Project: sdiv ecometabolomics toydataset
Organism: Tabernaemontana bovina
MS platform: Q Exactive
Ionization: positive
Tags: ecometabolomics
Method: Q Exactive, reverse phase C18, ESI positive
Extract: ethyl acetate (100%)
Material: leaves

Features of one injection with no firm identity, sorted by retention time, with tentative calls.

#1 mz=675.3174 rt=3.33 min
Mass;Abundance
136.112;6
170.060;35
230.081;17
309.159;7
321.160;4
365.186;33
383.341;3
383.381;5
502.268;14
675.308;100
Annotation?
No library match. Tentative formulas, best first: C40H43N4O6+ 0.12. By mass alone: 136.112 C9H14N+.

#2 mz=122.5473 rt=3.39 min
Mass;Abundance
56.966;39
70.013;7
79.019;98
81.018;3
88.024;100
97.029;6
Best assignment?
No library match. Formula: undetermined.

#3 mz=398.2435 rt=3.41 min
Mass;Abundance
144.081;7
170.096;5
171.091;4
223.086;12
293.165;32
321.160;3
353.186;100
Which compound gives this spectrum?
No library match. Tentative formulas, best first: C23H32N3O3+ 0.82; C19H38NNaO4P+ 0.11. Top candidate: [M+H]+ of C23H31N3O3. Mass differences fit C2H7N to 353.186. By mass alone: 144.081 C10H10N+.

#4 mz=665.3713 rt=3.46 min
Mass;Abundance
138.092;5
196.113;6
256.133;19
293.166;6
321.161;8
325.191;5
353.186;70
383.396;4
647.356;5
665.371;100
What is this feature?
Best ion formula, uncertain: C40H49N4O5+. Estimated probability 0.82.

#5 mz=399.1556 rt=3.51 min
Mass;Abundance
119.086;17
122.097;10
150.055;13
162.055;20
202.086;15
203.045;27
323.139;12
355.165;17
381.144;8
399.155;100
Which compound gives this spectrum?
C21H23N2O6+; most likely C21H22N2O6 as [M+H]+. No structure assigned. Estimated probability 0.83.

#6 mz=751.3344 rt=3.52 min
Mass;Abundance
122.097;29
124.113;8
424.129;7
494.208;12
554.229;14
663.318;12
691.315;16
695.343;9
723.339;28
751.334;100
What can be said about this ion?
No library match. Tentative formulas, best first: C33H55N2O15S+ 0.85; C42H47N4O9+ 0.12. Mass differences fit CO to 723.339, C2H4O2 to 691.315. By mass alone: 124.113 C8H14N+, 122.097 C8H12N+.

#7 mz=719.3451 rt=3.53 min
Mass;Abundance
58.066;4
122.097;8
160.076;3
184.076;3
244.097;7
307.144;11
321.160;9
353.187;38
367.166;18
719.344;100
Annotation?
C42H47N4O7+; most likely C42H46N4O7 as [M+H]+. No structure assigned. Estimated probability 0.75.
Ranked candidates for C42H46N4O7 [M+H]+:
CCC12C=CCN3CCC4(C(=C(C(=O)OC)C1)Nc1cc(O)c(C5C6OC6C6(CC)CC(C(=O)OC)=C7Nc8cc(O)ccc8C78CCN5C86)cc14)C32 19%
CCC12C=CCN3CCC4(C(=C(C(=O)OC)C1)Nc1cc5c(cc14)C1C(O5)C(O)C4(CC)CC(C(=O)OC)=C5Nc6cc(O)ccc6C56CCN1C64)C32 10%
CCC12C=CCN3CCC4(C(=C(C(=O)OC)C1)Nc1cc(O)c(C5C=CC6(CC)CC(C(=O)OC)=C7Nc8c(ccc(O)c8O)C78CCN5C68)cc14)C32 (in silico) 3%
not listed 68%

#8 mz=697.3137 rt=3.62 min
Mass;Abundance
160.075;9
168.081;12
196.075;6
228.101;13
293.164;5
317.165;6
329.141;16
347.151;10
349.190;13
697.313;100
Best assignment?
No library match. Formula: undetermined.

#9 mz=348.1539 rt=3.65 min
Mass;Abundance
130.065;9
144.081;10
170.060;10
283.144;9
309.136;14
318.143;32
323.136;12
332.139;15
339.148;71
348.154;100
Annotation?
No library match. Formula: undetermined. Mass differences fit CH2O to 318.143. By mass alone: 144.081 C10H10N+, 130.065 C9H8N+.

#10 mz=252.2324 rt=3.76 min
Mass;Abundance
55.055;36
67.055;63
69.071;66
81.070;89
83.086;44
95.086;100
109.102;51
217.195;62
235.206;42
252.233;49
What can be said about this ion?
A weak lead: FA 16:2 amide, C16H29NO, [M+H]+. Estimated probability 0.54.

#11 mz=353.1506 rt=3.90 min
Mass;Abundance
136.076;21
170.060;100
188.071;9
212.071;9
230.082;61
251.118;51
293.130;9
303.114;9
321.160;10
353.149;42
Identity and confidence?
C20H21N2O4+; most likely C20H20N2O4 as [M+H]+. No structure assigned. Estimated probability 0.84.

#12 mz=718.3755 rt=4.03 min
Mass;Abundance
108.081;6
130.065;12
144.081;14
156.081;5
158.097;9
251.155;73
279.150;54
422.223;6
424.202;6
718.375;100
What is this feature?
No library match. Formula: undetermined. By mass alone: 158.097 C11H12N+, 156.081 C11H10N+, 144.081 C10H10N+, 130.065 C9H8N+, 108.081 C7H10N+.

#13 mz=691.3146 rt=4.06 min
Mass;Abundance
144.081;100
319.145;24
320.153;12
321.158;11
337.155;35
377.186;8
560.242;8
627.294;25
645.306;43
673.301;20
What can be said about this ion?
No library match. Formula: undetermined. By mass alone: 144.081 C10H10N+.

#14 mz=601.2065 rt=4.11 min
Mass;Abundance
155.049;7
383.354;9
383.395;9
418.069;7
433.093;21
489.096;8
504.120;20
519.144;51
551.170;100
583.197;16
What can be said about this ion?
[M+H]+ of C34H32O10; best candidate, uncertain: 4-O-De-Me-Calycopterone, COC1=C(OC)C2(OC)c3c(O)c(OC)c4c(c3OC23OC(c2ccccc2)CC=C3C1=O)C(O)CC(c1ccccc1)O4. Estimated probability 0.51.
Ranked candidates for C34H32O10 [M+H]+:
4-O-De-Me-Calycopterone, COC1=C(OC)C2(OC)c3c(O)c(OC)c4c(c3OC23OC(c2ccccc2)CC=C3C1=O)C(O)CC(c1ccccc1)O4 51%
not listed 49%

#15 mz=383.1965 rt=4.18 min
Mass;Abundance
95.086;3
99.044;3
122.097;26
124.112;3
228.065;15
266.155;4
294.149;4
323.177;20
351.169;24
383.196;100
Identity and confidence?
C22H27N2O4+; most likely C22H26N2O4 as [M+H]+. No structure assigned. Estimated probability 0.90.
Ranked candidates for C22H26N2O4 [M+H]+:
CCC1CC2CN3CC(=O)c4c([nH]c5ccc(OC)cc45)C(C(=O)OC)(C2)C13 50%
Jerantinine A, CCC12C=CCN3CCC4(C(=C(C(=O)OC)C1)Nc1cc(OC)c(O)cc14)C32 11%
1,2-didehydro-3-hydroxy-16-methoxy-2,3-dihydrotabersonine, CCC12C=CCN3CCC4(C(=Nc5cc(OC)ccc54)C(O)(C(=O)OC)C1)C32 4%
not listed 35%

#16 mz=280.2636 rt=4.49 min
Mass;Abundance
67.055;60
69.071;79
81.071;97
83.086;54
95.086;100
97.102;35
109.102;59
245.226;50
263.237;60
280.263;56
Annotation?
A weak lead: FA 18:2 amide, C18H33NO, [M+H]+. Estimated probability 0.60.

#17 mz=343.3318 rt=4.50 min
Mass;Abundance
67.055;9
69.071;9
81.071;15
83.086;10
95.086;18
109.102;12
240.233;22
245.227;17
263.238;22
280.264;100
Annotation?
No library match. Tentative formulas, best first: C20H43N2O2+ 0.48. By mass alone: 109.102 C8H13+, 95.086 C7H11+, 83.086 C6H11+, 81.071 C6H9+, 67.055 C5H7+.

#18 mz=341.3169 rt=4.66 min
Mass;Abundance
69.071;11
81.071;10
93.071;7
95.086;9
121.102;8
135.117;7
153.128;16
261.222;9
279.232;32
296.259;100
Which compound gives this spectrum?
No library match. Tentative formulas, best first: C20H41N2O2+ 0.54. Top candidate: [M+H]+ of C20H40N2O2. Mass differences fit C2H7N to 296.259. By mass alone: 135.117 C10H15+, 121.102 C9H13+, 95.086 C7H11+, 81.071 C6H9+, 69.071 C5H9+.

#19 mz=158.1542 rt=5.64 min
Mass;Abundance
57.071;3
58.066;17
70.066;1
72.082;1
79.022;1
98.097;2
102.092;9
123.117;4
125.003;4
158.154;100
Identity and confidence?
Likely 2,2,6,6-Tetramethyl-4-piperidinol, CC1(C)CC(O)CC(C)(C)N1 (C9H19NO, [M+H]+). Estimated probability 0.75.
Ranked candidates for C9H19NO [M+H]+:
2,2,6,6-Tetramethyl-4-piperidinol, CC1(C)CC(O)CC(C)(C)N1 75%
not listed 25%

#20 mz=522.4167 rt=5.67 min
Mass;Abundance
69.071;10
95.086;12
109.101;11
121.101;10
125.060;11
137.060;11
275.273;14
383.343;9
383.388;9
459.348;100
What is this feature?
Best ion formula, uncertain: C31H56NO5+. Estimated probability 0.59.

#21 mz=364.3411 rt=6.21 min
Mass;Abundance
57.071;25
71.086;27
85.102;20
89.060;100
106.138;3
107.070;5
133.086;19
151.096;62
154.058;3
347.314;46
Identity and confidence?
[M+NH4]+ of C20H42O4; a weak lead is 2-[2-(2-tetradecoxyethoxy)ethoxy]ethanol, CCCCCCCCCCCCCCOCCOCCOCCO or something close to it. Class: Organooxygen compounds. Estimated probability 0.59.
Ranked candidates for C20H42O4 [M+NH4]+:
2-[2-(2-tetradecoxyethoxy)ethoxy]ethanol, CCCCCCCCCCCCCCOCCOCCOCCO 59%
not listed 41%

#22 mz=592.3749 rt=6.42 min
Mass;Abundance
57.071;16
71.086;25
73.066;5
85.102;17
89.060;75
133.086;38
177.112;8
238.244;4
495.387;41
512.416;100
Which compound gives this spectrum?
Best ion formula, uncertain: C26H58NO11S+. Estimated probability 0.89.

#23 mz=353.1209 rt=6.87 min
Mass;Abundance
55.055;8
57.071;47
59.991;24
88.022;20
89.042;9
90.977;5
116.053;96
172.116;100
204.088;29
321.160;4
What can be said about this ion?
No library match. Formula: undetermined. By mass alone: 57.071 C4H9+, 55.055 C4H7+.

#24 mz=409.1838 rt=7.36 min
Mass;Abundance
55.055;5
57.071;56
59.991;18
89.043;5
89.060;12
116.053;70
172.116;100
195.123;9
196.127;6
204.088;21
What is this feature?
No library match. Formula: undetermined. By mass alone: 89.060 C4H9O2+, 57.071 C4H9+, 55.055 C4H7+.
